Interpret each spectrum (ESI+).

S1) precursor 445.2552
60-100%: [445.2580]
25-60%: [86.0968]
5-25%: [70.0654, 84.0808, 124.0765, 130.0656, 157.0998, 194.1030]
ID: Low-mass fragments fit 130.0656 C9H8N+, 124.0765 C7H10NO+, 86.0968 C5H12N+, 84.0808 C5H10N+, 70.0654 C4H8N+. Often a marker: 130.0656 (indole methylene), 86.0968 (leucine or isoleucine immonium), 84.0808 (lysine or pipecolate immonium); isomers are possible. Formula candidates: C21H37N2O8+ (score 0.18, explains 88%); C22H41N2O3S2+ (score 0.12, explains 88%). Retention time: 238 s.

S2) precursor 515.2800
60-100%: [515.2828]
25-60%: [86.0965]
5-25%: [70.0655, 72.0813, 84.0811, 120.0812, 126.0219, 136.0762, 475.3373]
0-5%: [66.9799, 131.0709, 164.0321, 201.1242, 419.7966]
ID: Low-mass fragments fit 136.0762 C8H10NO+, 131.0709 C6H11O3+, 120.0812 C8H10N+, 86.0965 C5H12N+, 84.0811 C5H10N+, 72.0813 C4H10N+, 70.0655 C4H8N+. Often a marker: 120.0812 (phenylalanine immonium), 86.0965 (leucine or isoleucine immonium), 84.0811 (lysine or pipecolate immonium); isomers are possible. Formula candidates: C21H43N2O12+ (score 0.10, explains 83%). Retention time: 238 s.

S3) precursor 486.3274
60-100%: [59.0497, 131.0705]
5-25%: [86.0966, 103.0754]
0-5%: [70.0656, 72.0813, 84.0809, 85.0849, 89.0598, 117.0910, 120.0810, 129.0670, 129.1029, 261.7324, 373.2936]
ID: Formula candidates: C22H48NO10+ (score 0.76, explains 85%). Assuming C22H48NO10+: main product ions: 131.0705 C6H11O3+, 103.0754 C5H11O2+, 59.0497 C3H7O+. Retention time: 239 s.

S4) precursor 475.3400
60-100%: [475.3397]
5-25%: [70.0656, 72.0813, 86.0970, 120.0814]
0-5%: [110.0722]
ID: Low-mass fragments fit 120.0814 C8H10N+, 86.0970 C5H12N+, 72.0813 C4H10N+, 70.0656 C4H8N+. Often a marker: 120.0814 (phenylalanine immonium), 86.0970 (leucine or isoleucine immonium), 70.0656 (proline immonium); isomers are possible. Retention time: 239 s.

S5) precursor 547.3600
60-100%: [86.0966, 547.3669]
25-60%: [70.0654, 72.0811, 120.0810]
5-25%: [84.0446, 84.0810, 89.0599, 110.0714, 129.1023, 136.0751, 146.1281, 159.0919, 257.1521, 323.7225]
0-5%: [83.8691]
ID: Low-mass fragments fit 159.0919 C10H11N2+, 129.1023 C6H13N2O+, 120.0810 C8H10N+, 110.0714 C5H8N3+, 89.0599 C4H9O2+, 86.0966 C5H12N+, 84.0810 C5H10N+, 84.0446 C4H6NO+, 72.0811 C4H10N+, 70.0654 C4H8N+. Often a marker: 120.0810 (phenylalanine immonium), 86.0966 (leucine or isoleucine immonium), 70.0654 (proline immonium); isomers are possible. Formula candidates: C28H47N6O5+ (score 0.13, explains 92%). Retention time: 240 s.

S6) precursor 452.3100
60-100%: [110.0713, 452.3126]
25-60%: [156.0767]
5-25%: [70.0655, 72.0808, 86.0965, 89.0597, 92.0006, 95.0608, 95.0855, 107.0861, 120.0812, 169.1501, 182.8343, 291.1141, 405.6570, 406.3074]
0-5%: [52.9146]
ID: Best ion formula, uncertain: C24H42N3O5+. Estimated probability 0.62. Retention time: 242 s.
Structure candidates for C24H41N3O5 [M+H]+, most likely first: O=C(O)CCCCCCCCCCCCCCCCC(=O)NC(Cc1cnc[nH]1)C(=O)O (in silico): 0.21; other: 0.79
Peaks: 452.3126 = precursor; 406.3074 = C23H40N3O3+; 156.0767 = C6H10N3O2+; 120.0812 = C8H10N+; 110.0713 = C5H8N3+; 107.0861 = C8H11+; 95.0855 = C7H11+; 95.0608 = C5H7N2+; 86.0965 = C5H12N+; 72.0808 = C4H10N+; 70.0655 = C4H8N+

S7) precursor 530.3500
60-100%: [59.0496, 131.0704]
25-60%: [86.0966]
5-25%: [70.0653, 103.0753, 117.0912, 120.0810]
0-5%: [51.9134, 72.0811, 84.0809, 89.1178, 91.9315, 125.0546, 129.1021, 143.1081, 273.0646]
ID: Low-mass fragments fit 131.0704 C6H11O3+, 120.0810 C8H10N+, 117.0912 C6H13O2+, 103.0753 C5H11O2+, 86.0966 C5H12N+, 70.0653 C4H8N+, 59.0496 C3H7O+. Often a marker: 86.0966 (leucine or isoleucine immonium); isomers are possible. Formula candidates: C28H52NO6S+ (score 0.34, explains 81%). Retention time: 244 s.

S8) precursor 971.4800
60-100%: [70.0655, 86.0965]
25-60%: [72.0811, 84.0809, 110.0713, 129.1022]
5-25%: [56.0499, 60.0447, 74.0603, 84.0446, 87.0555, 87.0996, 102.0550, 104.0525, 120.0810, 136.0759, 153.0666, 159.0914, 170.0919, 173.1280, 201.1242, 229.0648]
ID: Low-mass fragments fit 170.0919 C7H12N3O2+, 159.0914 C10H11N2+, 136.0759 C8H10NO+, 129.1022 C6H13N2O+, 120.0810 C8H10N+, 110.0713 C5H8N3+, 102.0550 C4H8NO2+, 87.0555 C3H7N2O+, 86.0965 C5H12N+, 84.0809 C5H10N+, 84.0446 C4H6NO+, 74.0603 C3H8NO+, 72.0811 C4H10N+, 70.0655 C4H8N+, 60.0447 C2H6NO+, 56.0499 C3H6N+. Often a marker: 136.0759 (tyrosine immonium), 120.0810 (phenylalanine immonium), 110.0713 (histidine immonium); isomers are possible. Retention time: 244 s.

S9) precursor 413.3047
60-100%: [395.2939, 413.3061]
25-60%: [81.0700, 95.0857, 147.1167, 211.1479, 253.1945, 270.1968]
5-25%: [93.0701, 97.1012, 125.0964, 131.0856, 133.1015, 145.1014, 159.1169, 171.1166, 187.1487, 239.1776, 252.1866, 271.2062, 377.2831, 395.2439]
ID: Neutral losses: H2O to 395.2939, 2 H2O to 377.2831. Low-mass fragments fit 171.1166 C13H15+, 159.1169 C12H15+, 147.1167 C11H15+, 145.1014 C11H13+, 133.1015 C10H13+, 131.0856 C10H11+, 125.0964 C8H13O+, 97.1012 C7H13+, 95.0857 C7H11+, 93.0701 C7H9+, 81.0700 C6H9+. Retention time: 244 s.

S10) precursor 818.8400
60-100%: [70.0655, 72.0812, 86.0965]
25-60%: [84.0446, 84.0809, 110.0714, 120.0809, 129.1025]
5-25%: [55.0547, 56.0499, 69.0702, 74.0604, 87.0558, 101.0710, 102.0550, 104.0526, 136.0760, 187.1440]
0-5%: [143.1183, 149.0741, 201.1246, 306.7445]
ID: Low-mass fragments fit 136.0760 C8H10NO+, 129.1025 C6H13N2O+, 120.0809 C8H10N+, 110.0714 C5H8N3+, 102.0550 C4H8NO2+, 101.0710 C4H9N2O+, 87.0558 C3H7N2O+, 86.0965 C5H12N+, 84.0809 C5H10N+, 84.0446 C4H6NO+, 74.0604 C3H8NO+, 72.0812 C4H10N+, 70.0655 C4H8N+, 69.0702 C5H9+, 56.0499 C3H6N+, 55.0547 C4H7+. Often a marker: 136.0760 (tyrosine immonium), 120.0809 (phenylalanine immonium), 110.0714 (histidine immonium); isomers are possible. Retention time: 246 s.

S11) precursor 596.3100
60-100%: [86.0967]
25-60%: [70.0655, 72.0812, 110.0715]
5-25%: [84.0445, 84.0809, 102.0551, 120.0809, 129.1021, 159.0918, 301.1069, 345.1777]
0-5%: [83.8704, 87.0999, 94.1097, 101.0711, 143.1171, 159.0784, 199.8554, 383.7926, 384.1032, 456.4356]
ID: Low-mass fragments fit 159.0918 C10H11N2+, 120.0809 C8H10N+, 110.0715 C5H8N3+, 102.0551 C4H8NO2+, 86.0967 C5H12N+, 84.0809 C5H10N+, 84.0445 C4H6NO+, 72.0812 C4H10N+, 70.0655 C4H8N+. Often a marker: 110.0715 (histidine immonium), 86.0967 (leucine or isoleucine immonium), 84.0809 (lysine or pipecolate immonium); isomers are possible. Retention time: 246 s.

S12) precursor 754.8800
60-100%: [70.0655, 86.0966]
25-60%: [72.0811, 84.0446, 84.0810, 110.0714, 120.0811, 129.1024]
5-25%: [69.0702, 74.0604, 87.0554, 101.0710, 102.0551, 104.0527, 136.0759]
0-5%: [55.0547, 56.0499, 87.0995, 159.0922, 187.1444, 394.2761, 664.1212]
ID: Low-mass fragments fit 136.0759 C8H10NO+, 129.1024 C6H13N2O+, 120.0811 C8H10N+, 110.0714 C5H8N3+, 102.0551 C4H8NO2+, 101.0710 C4H9N2O+, 87.0554 C3H7N2O+, 86.0966 C5H12N+, 84.0810 C5H10N+, 84.0446 C4H6NO+, 74.0604 C3H8NO+, 72.0811 C4H10N+, 70.0655 C4H8N+, 69.0702 C5H9+. Often a marker: 136.0759 (tyrosine immonium), 120.0811 (phenylalanine immonium), 110.0714 (histidine immonium); isomers are possible. Retention time: 252 s.

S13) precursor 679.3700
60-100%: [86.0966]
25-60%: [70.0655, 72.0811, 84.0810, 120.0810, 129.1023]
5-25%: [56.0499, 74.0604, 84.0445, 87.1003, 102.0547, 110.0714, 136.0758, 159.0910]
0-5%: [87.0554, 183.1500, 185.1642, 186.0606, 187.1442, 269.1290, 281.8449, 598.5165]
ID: Low-mass fragments fit 136.0758 C8H10NO+, 129.1023 C6H13N2O+, 120.0810 C8H10N+, 110.0714 C5H8N3+, 102.0547 C4H8NO2+, 86.0966 C5H12N+, 84.0810 C5H10N+, 84.0445 C4H6NO+, 74.0604 C3H8NO+, 72.0811 C4H10N+, 70.0655 C4H8N+, 56.0499 C3H6N+. Often a marker: 136.0758 (tyrosine immonium), 120.0810 (phenylalanine immonium), 110.0714 (histidine immonium); isomers are possible. Retention time: 254 s.

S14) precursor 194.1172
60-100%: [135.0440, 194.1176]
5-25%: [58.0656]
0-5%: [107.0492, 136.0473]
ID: [M]+ of C11H16NO2; best candidate, uncertain: (4-carboxyphenyl)methyl-trimethylazanium, C[N+](C)(C)Cc1ccc(C(=O)O)cc1. Estimated probability 0.58. Retention time: 255 s.
Structure candidates for C11H16NO2 [M]+, most likely first: (4-carboxyphenyl)methyl-trimethylazanium, C[N+](C)(C)Cc1ccc(C(=O)O)cc1: 0.58; (3-carboxyphenyl)methyl-trimethylazanium, C[N+](C)(C)Cc1cccc(C(=O)O)c1: 0.06; other: 0.36
Peaks: 194.1176 = precursor; 135.0440 = C8H7O2+; 107.0492 = C7H7O+; 58.0656 = C3H8N+

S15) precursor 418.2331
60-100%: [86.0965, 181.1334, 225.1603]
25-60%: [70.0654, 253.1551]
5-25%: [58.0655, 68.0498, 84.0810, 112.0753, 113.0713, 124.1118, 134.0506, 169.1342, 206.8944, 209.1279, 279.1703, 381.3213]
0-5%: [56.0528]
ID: Formula candidates: C22H32N3O5+ (score 0.65, explains 87%). If right, neutral C22H31N3O5, [M+H]+. Assuming C22H32N3O5+: assigned ions: 279.1703 C15H23N2O3+, 253.1551 C13H21N2O3+, 225.1603 C12H21N2O2+, 209.1279 C11H17N2O2+, 181.1334 C10H17N2O+, 169.1342 C9H17N2O+, 124.1118 C8H14N+, 113.0713 C5H9N2O+, 112.0753 C6H10NO+, 86.0965 C5H12N+, 84.0810 C5H10N+, 70.0654 C4H8N+, 68.0498 C4H6N+, 58.0655 C3H8N+. Retention time: 255 s.

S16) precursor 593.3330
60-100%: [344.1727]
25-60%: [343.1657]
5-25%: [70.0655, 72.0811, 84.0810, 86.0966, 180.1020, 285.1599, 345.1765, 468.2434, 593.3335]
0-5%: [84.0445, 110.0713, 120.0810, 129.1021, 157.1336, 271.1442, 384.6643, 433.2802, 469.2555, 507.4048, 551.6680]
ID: Likely formula C33H44N4O6 ([M+H]+, ion C33H45N4O6+). Class: Tetrapyrroles and derivatives. Estimated probability 0.73. Retention time: 257 s.
Structure candidates for C33H44N4O6 [M+H]+, most likely first: CCC1=C(C)C(Cc2[nH]c(C=C3N=C(CC4NC(=O)C(C)C4CC)C(C)=C3CCC(=O)O)c(CCC(=O)O)c2C)NC1=O (in silico): 0.16; other: 0.84
Peaks: 593.3335 = precursor; 344.1727 = C19H24N2O4+•; 343.1657 = C19H23N2O4+; 285.1599 = C17H21N2O2+; 180.1020 = C10H14NO2+; 86.0966 = C5H12N+; 84.0810 = C5H10N+; 72.0811 = C4H10N+; 70.0655 = C4H8N+

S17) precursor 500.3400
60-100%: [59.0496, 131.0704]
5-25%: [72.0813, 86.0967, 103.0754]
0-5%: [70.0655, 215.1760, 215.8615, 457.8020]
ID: Formula candidates: C27H50NO5S+ (score 0.67, explains 84%). Assuming C27H50NO5S+: fragment formulas: 131.0704 C6H11O3+, 103.0754 C5H11O2+, 86.0967 C5H12N+, 72.0813 C4H10N+, 70.0655 C4H8N+, 59.0496 C3H7O+. Retention time: 257 s.

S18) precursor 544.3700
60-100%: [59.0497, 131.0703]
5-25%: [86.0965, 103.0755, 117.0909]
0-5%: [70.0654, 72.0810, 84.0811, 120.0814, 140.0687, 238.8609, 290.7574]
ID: Formula candidates: C25H54NO11+ (score 0.53, explains 87%). Assuming C25H54NO11+: fragments: 131.0703 C6H11O3+, 117.0909 C6H13O2+, 103.0755 C5H11O2+, 59.0497 C3H7O+. Retention time: 258 s.

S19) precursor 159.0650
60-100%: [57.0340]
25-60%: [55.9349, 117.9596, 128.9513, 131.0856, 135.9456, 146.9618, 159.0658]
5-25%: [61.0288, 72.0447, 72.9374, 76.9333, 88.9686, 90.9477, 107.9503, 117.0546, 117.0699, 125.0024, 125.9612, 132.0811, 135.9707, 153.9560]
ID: Likely formula C7H10O4 ([M+H]+, ion C7H11O4+). Retention time: 259 s.

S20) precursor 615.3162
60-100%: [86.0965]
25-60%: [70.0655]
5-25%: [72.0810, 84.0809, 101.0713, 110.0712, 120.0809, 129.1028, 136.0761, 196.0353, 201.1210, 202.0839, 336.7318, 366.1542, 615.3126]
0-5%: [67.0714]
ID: Low-mass fragments fit 136.0761 C8H10NO+, 129.1028 C6H13N2O+, 120.0809 C8H10N+, 110.0712 C5H8N3+, 101.0713 C4H9N2O+, 86.0965 C5H12N+, 84.0809 C5H10N+, 72.0810 C4H10N+, 70.0655 C4H8N+. Often a marker: 120.0809 (phenylalanine immonium), 86.0965 (leucine or isoleucine immonium), 70.0655 (proline immonium); isomers are possible. Retention time: 259 s.

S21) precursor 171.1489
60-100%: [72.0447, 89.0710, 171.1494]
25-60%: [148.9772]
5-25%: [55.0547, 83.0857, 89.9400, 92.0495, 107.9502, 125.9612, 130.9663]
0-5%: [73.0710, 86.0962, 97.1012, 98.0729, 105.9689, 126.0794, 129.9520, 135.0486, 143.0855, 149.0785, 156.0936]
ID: Likely formula C9H18N2O ([M+H]+, ion C9H19N2O+). Estimated probability 0.88. Retention time: 261 s.
Structure candidates for C9H18N2O [M+H]+, most likely first: 3-Cyclohexyl-1,1-dimethylurea, CN(C)C(=O)NC1CCCCC1: 0.28; other: 0.72
Peaks: 171.1494 = precursor; 92.0495 = C6H6N+; 89.0710 = C3H9N2O+; 83.0857 = C6H11+; 72.0447 = C3H6NO+; 55.0547 = C4H7+

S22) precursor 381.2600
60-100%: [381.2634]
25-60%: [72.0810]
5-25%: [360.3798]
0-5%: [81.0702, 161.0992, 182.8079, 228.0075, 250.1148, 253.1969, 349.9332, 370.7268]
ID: Best ion formula, uncertain: C20H38NaO5+. A better scan would help confirm this. Retention time: 261 s.

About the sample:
Organism: Mus musculus
MS platform: Q Exactive
Extract: methanol-water (1:1)
Material: caecum
Method: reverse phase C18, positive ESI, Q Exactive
Data set: ABX 3D Mouse Plates 1-16
Tags: 3DMouse
